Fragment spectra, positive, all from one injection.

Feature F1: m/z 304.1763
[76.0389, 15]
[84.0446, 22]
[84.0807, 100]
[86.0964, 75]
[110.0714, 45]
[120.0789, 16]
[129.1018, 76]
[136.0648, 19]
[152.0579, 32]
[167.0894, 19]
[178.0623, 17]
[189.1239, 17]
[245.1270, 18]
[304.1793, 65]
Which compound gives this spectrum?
Tentatively N=C(N)NCCCC1NC(=O)C(Cc2ccccc2)NC1=O or a related isomer (C15H21N5O2, [M+H]+). A better scan would help confirm this. RT = 1.2 min.
Peak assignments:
- 304.1793: precursor
- 245.1270: C12H15N5O+•
- 178.0623: C8H8N3O2+ (loss of C7H14N2)
- 152.0579: C5H6N5O+ (loss of C10H16O)
- 129.1018: C6H13N2O+ (loss of C9H9N3O)
- 110.0714: C5H8N3+ (loss of C10H14N2O2)
- 86.0964: C5H12N+
- 84.0807: C5H10N+
- 84.0446: C4H6NO+
- 76.0389: C2H6NO2+
Candidates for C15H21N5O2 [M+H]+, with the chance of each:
- N=C(N)NCCCC1NC(=O)C(Cc2ccccc2)NC1=O: 52%
- none of these: 48%

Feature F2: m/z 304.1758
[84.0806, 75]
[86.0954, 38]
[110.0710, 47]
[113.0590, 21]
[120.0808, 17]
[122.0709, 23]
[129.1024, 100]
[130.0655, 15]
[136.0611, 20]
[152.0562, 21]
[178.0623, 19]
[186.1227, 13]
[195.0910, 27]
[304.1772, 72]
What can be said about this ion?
Tentatively N=C(N)NCCCC1NC(=O)C(Cc2ccccc2)NC1=O or a related isomer (C15H21N5O2, [M+H]+). A better scan would help confirm this. RT = 1.2 min.
Peak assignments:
- 304.1772: precursor
- 195.0910: C13H11N2+ (loss of C2H11N3O2)
- 178.0623: C8H8N3O2+ (loss of C7H14N2)
- 152.0562: C5H6N5O+ (loss of C10H16O)
- 136.0611: C5H6N5+ (loss of C10H16O2)
- 130.0655: C9H8N+ (loss of C6H14N4O2)
- 129.1024: C6H13N2O+ (loss of C9H9N3O)
- 122.0709: C6H8N3+ (loss of C9H14N2O2)
- 120.0808: C8H10N+ (loss of C7H12N4O2)
- 113.0590: C6H9O2+ (loss of C9H13N5)
- 110.0710: C5H8N3+ (loss of C10H14N2O2)
- 84.0806: C5H10N+
Candidates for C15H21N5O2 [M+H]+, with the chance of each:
- N=C(N)NCCCC1NC(=O)C(Cc2ccccc2)NC1=O: 54%
- none of these: 46%

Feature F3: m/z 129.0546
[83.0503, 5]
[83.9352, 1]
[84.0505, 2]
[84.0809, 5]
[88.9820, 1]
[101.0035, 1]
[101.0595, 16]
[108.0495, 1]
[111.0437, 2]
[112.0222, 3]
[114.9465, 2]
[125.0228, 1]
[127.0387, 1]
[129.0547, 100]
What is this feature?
Neutral losses: H2O to 111.0437, CO to 101.0595. Fragments with one fitting formula: 83.0503 C5H7O+. RT = 1.2 min

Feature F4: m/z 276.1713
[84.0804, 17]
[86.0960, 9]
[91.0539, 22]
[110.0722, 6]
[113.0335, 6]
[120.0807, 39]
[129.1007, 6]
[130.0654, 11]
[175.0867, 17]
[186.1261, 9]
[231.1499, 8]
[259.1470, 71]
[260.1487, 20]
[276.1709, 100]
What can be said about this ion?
Ion formula C15H22N3O2+; adduct and structure open. Class: Carboxylic acids and derivatives. RT = 1.3 min.
Peak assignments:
- 276.1709: precursor
- 231.1499: C14H19N2O+ (loss of CH3NO)
- 175.0867: C10H11N2O+ (loss of C5H11NO)
- 130.0654: C9H8N+ (loss of C6H14N2O2)
- 120.0807: C8H10N+ (loss of C7H12N2O2)
- 110.0722: C5H8N3+ (loss of C10H14O2)
- 91.0539: C7H7+ (loss of C8H15N3O2)
- 86.0960: C5H12N+ (loss of C10H10N2O2)
- 84.0804: C5H10N+ (loss of C10H12N2O2)
Candidates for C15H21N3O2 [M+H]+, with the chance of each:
- 3-(4-aminobutyl)-6-benzylpiperazine-2,5-dione, NCCCCC1NC(=O)C(Cc2ccccc2)NC1=O: 41%
- none of these: 59%

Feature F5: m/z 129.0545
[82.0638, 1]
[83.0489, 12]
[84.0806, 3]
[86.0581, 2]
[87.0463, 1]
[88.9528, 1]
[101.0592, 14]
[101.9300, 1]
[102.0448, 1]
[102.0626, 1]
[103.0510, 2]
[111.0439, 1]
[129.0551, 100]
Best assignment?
Neutral losses: CO to 101.0592, CH2O2 to 83.0489. RT = 1.3 min

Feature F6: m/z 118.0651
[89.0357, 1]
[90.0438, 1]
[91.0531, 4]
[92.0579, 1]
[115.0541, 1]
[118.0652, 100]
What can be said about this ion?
Ion formula C8H8N+; adduct and structure open. A better scan would help confirm this. RT = 1.3 min

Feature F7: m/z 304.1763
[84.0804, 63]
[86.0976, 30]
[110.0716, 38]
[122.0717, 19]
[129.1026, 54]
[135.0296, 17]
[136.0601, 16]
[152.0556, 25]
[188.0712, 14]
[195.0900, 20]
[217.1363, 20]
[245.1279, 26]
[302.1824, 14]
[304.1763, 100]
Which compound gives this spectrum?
Tentatively N=C(N)NCCCC1NC(=O)C(Cc2ccccc2)NC1=O or a related isomer (C15H21N5O2, [M+H]+). A better scan would help confirm this. RT = 1.3 min.
Peak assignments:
- 304.1763: precursor
- 245.1279: C14H17N2O2+ (loss of CH5N3)
- 188.0712: C11H10NO2+ (loss of C4H12N4)
- 135.0296: C5H3N4O+ (loss of C10H19NO)
- 129.1026: C6H13N2O+ (loss of C9H9N3O)
- 122.0717: C6H8N3+ (loss of C9H14N2O2)
- 110.0716: C5H8N3+ (loss of C10H14N2O2)
- 86.0976: C5H12N+
- 84.0804: C5H10N+
Candidates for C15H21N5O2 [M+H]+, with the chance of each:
- N=C(N)NCCCC1NC(=O)C(Cc2ccccc2)NC1=O: 60%
- none of these: 40%

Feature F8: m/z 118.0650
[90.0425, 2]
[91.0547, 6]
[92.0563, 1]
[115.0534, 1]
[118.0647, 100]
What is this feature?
Ion formula C8H8N+; adduct and structure open. A better scan would help confirm this. RT = 1.3 min.
Peak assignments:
- 118.0647: precursor
- 91.0547: C7H7+ (loss of HCN)

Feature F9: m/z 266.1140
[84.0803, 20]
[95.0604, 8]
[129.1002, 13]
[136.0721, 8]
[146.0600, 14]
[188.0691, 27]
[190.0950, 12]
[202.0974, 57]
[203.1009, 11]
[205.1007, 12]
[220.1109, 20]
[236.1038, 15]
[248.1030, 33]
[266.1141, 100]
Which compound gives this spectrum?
Likely formula C12H15N3O4 ([M+H]+, ion C12H16N3O4+). RT = 1.3 min.
Peak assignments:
- 266.1141: precursor
- 248.1030: C12H14N3O3+ (loss of H2O)
- 236.1038: C11H14N3O3+ (loss of CH2O)
- 202.0974: C11H12N3O+ (loss of CH2O2 + H2O)
- 146.0600: C9H8NO+ (loss of C3H8N2O3)
- 136.0721: C3H10N3O3+ (loss of C9H6O)
- 95.0604: C5H7N2+ (loss of C7H9NO4)
- 84.0803: C5H10N+ (loss of C7H6N2O4)

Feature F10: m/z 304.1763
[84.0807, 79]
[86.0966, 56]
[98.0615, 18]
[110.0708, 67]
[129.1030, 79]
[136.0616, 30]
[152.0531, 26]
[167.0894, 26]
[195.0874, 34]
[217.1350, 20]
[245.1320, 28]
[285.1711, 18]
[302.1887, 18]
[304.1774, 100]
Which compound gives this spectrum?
Tentatively N=C(N)NCCCC1NC(=O)C(Cc2ccccc2)NC1=O or a related isomer (C15H21N5O2, [M+H]+). A better scan would help confirm this. RT = 1.3 min.
Peak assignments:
- 304.1774: precursor
- 217.1350: C13H17N2O+ (loss of C2H5N3O)
- 195.0874: C8H11N4O2+ (loss of C7H11N)
- 136.0616: C5H6N5+ (loss of C10H16O2)
- 129.1030: C6H13N2O+ (loss of C9H9N3O)
- 110.0708: C5H8N3+ (loss of C10H14N2O2)
- 86.0966: C5H12N+
- 84.0807: C5H10N+
Candidates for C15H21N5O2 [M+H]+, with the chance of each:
- N=C(N)NCCCC1NC(=O)C(Cc2ccccc2)NC1=O: 63%
- none of these: 37%

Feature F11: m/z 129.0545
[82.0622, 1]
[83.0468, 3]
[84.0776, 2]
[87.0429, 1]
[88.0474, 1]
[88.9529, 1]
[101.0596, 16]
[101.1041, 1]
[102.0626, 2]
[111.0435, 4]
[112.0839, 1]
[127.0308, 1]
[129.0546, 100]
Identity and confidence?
Likely formula C6H8O3 ([M+H]+, ion C6H9O3+). A better scan would help confirm this. RT = 1.3 min.
Peak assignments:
- 129.0546: precursor
- 111.0435: C6H7O2+ (loss of H2O)
- 101.0596: C5H9O2+ (loss of CO)
Candidates, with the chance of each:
- Sotolon, CC1=C(O)C(=O)OC1C as [M+H]+: 5%
- adipic acid, O=C(O)CCCCC(=O)O as [M+H-H2O]+: 4%
- 2,3-dihydroxy-4-methylcyclopent-2-en-1-one, CC1CC(=O)C(O)=C1O as [M+H]+: 3%
- none of these: 88%

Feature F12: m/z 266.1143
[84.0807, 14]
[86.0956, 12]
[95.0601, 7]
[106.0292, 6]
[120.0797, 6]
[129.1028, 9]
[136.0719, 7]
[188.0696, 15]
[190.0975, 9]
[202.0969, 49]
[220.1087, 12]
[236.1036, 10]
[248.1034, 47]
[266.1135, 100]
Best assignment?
Likely formula C12H15N3O4 ([M+H]+, ion C12H16N3O4+). RT = 1.3 min.
Peak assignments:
- 266.1135: precursor
- 248.1034: C12H14N3O3+ (loss of H2O)
- 236.1036: C11H14N3O3+ (loss of CH2O)
- 220.1087: C11H14N3O2+ (loss of CH2O2)
- 202.0969: C11H12N3O+ (loss of CH2O2 + H2O)
- 190.0975: C10H12N3O+ (loss of C2H4O3)
- 136.0719: C3H10N3O3+ (loss of C9H6O)
- 129.1028: C6H13N2O+ (loss of C6H3NO3)
- 106.0292: C6H4NO+ (loss of C6H12N2O3)
- 95.0601: C5H7N2+ (loss of C7H9NO4)
- 86.0956: C5H12N+ (loss of C7H4N2O4)
- 84.0807: C5H10N+ (loss of C7H6N2O4)

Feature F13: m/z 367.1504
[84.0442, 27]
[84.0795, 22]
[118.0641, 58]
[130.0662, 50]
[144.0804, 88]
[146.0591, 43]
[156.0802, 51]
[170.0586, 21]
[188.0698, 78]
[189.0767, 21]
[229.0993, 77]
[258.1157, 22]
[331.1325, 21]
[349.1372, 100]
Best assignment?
Ion formula C17H23N2O7+; adduct and structure open. RT = 1.3 min

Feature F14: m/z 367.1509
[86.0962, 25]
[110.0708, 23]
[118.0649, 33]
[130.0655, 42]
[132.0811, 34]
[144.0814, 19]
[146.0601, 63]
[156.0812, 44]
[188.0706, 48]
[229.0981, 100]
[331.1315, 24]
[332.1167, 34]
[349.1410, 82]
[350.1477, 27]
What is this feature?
Likely 1-beta-D-Glucopyranosyl-L-tryptophan, NC(Cc1cn(C2OC(CO)C(O)C(O)C2O)c2ccccc12)C(=O)O or a close isomer (C17H22N2O7, [M+H]+). RT = 1.4 min.
Peak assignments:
- 350.1477: C17H22N2O6+•
- 349.1410: C17H21N2O6+ (loss of H2O)
- 331.1315: C17H19N2O5+ (loss of 2 H2O)
- 229.0981: C13H13N2O2+ (loss of C4H10O5)
- 188.0706: C11H10NO2+ (loss of C6H13NO5)
- 156.0812: C11H10N+
- 146.0601: C9H8NO+
- 144.0814: C10H10N+
- 132.0811: C9H10N+
- 130.0655: C9H8N+
- 118.0649: C8H8N+
- 86.0962: C5H12N+
Candidates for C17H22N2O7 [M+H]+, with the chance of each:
- 1-beta-D-Glucopyranosyl-L-tryptophan, NC(Cc1cn(C2OC(CO)C(O)C(O)C2O)c2ccccc12)C(=O)O: 19%
- Tryptophan 2-C-mannoside, NC(Cc1c(C2OC(CO)C(O)C(O)C2O)[nH]c2ccccc12)C(=O)O: 11%
- none of these: 70%

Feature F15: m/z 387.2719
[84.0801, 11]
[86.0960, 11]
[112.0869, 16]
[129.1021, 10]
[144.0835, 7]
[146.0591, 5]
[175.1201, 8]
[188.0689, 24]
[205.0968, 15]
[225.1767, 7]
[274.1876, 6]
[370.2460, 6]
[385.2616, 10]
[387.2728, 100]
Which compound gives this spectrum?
Likely formula C17H34N6O4 ([M+H]+, ion C17H35N6O4+). Class: Polypeptides. RT = 1.4 min.
Peak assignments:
- 387.2728: precursor
- 370.2460: C17H32N5O4+ (loss of NH3)
- 274.1876: C11H24N5O3+ (loss of C6H11NO)
- 205.0968: C11H13N2O2+ (loss of C6H22N4O2)
- 188.0689: C9H8N4O+•
- 175.1201: C6H15N4O2+
- 146.0591: C7H6N4+•
- 129.1021: C6H13N2O+
- 112.0869: C5H10N3+
- 86.0960: C5H12N+
- 84.0801: C5H10N+

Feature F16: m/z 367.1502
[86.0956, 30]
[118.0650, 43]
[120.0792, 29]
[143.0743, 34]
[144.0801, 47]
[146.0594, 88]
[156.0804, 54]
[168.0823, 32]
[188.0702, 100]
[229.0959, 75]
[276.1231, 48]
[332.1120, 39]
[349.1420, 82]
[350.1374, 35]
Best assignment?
Tentatively 1-beta-D-Glucopyranosyl-L-tryptophan, NC(Cc1cn(C2OC(CO)C(O)C(O)C2O)c2ccccc12)C(=O)O or a related isomer (C17H22N2O7, [M+H]+). RT = 1.4 min.
Peak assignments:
- 349.1420: C17H21N2O6+ (loss of H2O)
- 332.1120: C17H18NO6+ (loss of H2O + NH3)
- 276.1231: C15H18NO4+ (loss of C2H5NO3)
- 229.0959: C10H15NO5+•
- 188.0702: C11H10NO2+ (loss of C6H13NO5)
- 156.0804: C11H10N+
- 146.0594: C9H8NO+
- 144.0801: C10H10N+
- 118.0650: C8H8N+
- 86.0956: C5H12N+
Candidates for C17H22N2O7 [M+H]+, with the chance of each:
- 1-beta-D-Glucopyranosyl-L-tryptophan, NC(Cc1cn(C2OC(CO)C(O)C(O)C2O)c2ccccc12)C(=O)O: 16%
- Tryptophan 2-C-mannoside, NC(Cc1c(C2OC(CO)C(O)C(O)C2O)[nH]c2ccccc12)C(=O)O: 4%
- none of these: 80%

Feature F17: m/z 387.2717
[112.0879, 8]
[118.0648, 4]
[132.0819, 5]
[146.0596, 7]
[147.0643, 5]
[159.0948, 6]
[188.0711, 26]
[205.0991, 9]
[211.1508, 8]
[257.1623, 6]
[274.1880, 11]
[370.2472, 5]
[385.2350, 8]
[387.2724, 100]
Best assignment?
Likely formula C17H34N6O4 ([M+H]+, ion C17H35N6O4+). A better scan would help confirm this. RT = 1.4 min.
Peak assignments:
- 387.2724: precursor
- 370.2472: C17H32N5O4+ (loss of NH3)
- 274.1880: C11H24N5O3+ (loss of C6H11NO)
- 257.1623: C11H21N4O3+ (loss of C6H14N2O)
- 188.0711: C11H10NO2+ (loss of C6H25N5O2)
- 146.0596: C9H8NO+
- 132.0819: C9H10N+
- 118.0648: C8H8N+
- 112.0879: C5H10N3+

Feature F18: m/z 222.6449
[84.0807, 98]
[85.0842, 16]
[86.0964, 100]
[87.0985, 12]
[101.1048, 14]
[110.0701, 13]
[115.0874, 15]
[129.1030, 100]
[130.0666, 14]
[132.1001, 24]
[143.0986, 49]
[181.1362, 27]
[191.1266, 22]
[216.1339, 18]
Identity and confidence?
Not annotated. RT = 1.4 min

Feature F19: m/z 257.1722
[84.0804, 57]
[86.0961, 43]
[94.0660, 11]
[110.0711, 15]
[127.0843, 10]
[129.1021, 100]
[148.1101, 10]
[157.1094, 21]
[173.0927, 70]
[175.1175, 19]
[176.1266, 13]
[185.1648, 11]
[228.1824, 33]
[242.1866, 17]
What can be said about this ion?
Fragments with one fitting formula: 110.0711 C5H8N3+, 86.0961 C5H12N+, 84.0804 C5H10N+. Possible markers: 110.0711 (histidine immonium), 86.0961 (leucine or isoleucine immonium), 84.0804 (lysine or pipecolate immonium). RT = 1.4 min

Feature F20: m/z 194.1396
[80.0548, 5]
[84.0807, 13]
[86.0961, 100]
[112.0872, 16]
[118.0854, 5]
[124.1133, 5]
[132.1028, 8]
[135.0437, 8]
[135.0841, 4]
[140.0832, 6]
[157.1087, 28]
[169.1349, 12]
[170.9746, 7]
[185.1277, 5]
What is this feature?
Best ion formula, uncertain: C8H20NO4+. A better scan would help confirm this. RT = 1.4 min.
Peak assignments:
- 132.1028: C6H14NO2+ (loss of C2H6O2)
- 86.0961: C5H12N+ (loss of C3H8O4)
- 84.0807: C5H10N+ (loss of C3H10O4)

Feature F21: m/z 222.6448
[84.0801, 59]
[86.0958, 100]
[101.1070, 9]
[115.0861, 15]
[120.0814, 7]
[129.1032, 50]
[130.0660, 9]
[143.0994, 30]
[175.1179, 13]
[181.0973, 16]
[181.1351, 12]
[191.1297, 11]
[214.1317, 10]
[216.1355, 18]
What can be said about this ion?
No annotation. RT = 1.4 min

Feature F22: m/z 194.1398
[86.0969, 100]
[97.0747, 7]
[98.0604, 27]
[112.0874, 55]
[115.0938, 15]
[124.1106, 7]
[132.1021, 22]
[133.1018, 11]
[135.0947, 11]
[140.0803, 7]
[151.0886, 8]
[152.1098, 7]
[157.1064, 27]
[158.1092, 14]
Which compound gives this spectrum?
Best ion formula, uncertain: C8H20NO4+. A better scan would help confirm this. RT = 1.4 min.
Peak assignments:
- 132.1021: C6H14NO2+ (loss of C2H6O2)
- 98.0604: C5H8NO+ (loss of C3H12O3)
- 86.0969: C5H12N+ (loss of C3H8O4)

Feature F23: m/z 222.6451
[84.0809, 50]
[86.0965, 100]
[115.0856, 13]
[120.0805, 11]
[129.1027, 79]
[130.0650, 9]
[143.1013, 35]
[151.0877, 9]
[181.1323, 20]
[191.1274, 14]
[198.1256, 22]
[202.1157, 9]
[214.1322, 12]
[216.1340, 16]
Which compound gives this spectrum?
Not annotated. RT = 1.4 min

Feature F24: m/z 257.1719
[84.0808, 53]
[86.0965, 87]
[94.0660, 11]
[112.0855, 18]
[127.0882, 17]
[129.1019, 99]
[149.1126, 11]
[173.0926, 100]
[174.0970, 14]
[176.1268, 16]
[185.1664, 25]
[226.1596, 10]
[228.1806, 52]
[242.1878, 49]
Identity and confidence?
Fragments with one fitting formula: 86.0965 C5H12N+, 84.0808 C5H10N+. Possible markers: 86.0965 (leucine or isoleucine immonium), 84.0808 (lysine or pipecolate immonium). RT = 1.4 min

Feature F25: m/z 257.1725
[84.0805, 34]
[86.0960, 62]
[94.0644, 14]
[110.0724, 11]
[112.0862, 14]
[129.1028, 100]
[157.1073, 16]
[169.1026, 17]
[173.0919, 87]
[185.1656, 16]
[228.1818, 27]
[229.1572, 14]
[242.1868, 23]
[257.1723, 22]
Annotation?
Fragments with one fitting formula: 86.0960 C5H12N+, 84.0805 C5H10N+. Possible markers: 86.0960 (leucine or isoleucine immonium), 84.0805 (lysine or pipecolate immonium). RT = 1.5 min

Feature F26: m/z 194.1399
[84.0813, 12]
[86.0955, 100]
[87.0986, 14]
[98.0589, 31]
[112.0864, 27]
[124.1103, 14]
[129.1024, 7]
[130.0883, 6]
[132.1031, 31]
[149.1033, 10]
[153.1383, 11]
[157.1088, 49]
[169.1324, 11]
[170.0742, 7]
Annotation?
Best ion formula, uncertain: C8H20NO4+. A better scan would help confirm this. RT = 1.5 min

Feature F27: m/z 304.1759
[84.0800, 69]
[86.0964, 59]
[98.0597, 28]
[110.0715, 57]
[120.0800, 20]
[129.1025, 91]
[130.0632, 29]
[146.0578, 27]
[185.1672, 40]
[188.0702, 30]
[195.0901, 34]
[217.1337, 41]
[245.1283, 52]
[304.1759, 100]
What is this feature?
Tentatively N=C(N)NCCCC1NC(=O)C(Cc2ccccc2)NC1=O or a related isomer (C15H21N5O2, [M+H]+). A better scan would help confirm this. RT = 1.5 min.
Peak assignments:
- 304.1759: precursor
- 245.1283: C14H17N2O2+ (loss of CH5N3)
- 217.1337: C13H17N2O+ (loss of C2H5N3O)
- 188.0702: C11H10NO2+ (loss of C4H12N4)
- 129.1025: C6H13N2O+ (loss of C9H9N3O)
- 120.0800: C8H10N+ (loss of C7H12N4O2)
- 110.0715: C5H8N3+ (loss of C10H14N2O2)
- 98.0597: C5H8NO+
- 86.0964: C5H12N+
- 84.0800: C5H10N+
Candidates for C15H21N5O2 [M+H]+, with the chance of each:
- N=C(N)NCCCC1NC(=O)C(Cc2ccccc2)NC1=O: 57%
- none of these: 43%

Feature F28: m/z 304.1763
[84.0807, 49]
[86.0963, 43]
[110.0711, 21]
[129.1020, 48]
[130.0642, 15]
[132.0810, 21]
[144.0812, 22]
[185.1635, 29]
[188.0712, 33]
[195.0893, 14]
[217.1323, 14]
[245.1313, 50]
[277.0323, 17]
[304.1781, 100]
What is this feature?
Best ion formula, uncertain: C15H22N5O2+. A better scan would help confirm this. RT = 1.5 min.
Peak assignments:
- 304.1781: precursor
- 217.1323: C11H15N5+•
- 188.0712: C11H10NO2+ (loss of C4H12N4)
- 144.0812: C10H10N+ (loss of C5H12N4O2)
- 132.0810: C9H10N+ (loss of C6H12N4O2)
- 129.1020: C6H13N2O+ (loss of C9H9N3O)
- 110.0711: C5H8N3+ (loss of C10H14N2O2)
- 86.0963: C5H12N+
- 84.0807: C5H10N+

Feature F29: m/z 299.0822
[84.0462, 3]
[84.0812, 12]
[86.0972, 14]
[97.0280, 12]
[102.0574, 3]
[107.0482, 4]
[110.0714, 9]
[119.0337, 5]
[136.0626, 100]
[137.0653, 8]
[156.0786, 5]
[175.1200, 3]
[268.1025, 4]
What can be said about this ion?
Best ion formula, uncertain: C11H15N4O4S+. This spectrum alone may not be enough to confirm it. RT = 1.5 min.
Peak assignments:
- 136.0626: C7H8N2O+•
- 119.0337: C4H7O4+ (loss of C7H8N4S)
- 110.0714: C5H8N3+ (loss of C6H7NO4S)
- 97.0280: C5H5O2+
- 86.0972: C5H12N+
- 84.0812: C5H10N+
Candidates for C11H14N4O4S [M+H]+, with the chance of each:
- 5'-Methylthioinosine, CSCC1OC(n2cnc3c(=O)[nH]cnc32)C(O)C1O: 37%
- CSC1OC(Cn2cnc3c(=O)[nH]cnc32)C(O)C1O: 3%
- none of these: 60%

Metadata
Source: Eggerthella lenta
Instrument: maXis
Preparation in this study: Anaerobic culture 72 h at 37 C in ISP2 with 1% arginine; untargeted LC-MS on a maXis QTOF.
This injection: method: maXis; medium: ISP2 with 1% arginine; strain: 1356FAA; setting: anaerobic, 37 C; time: 72 h
Study: UCSF E lenta cultures of 30 isolates
Tags: culture
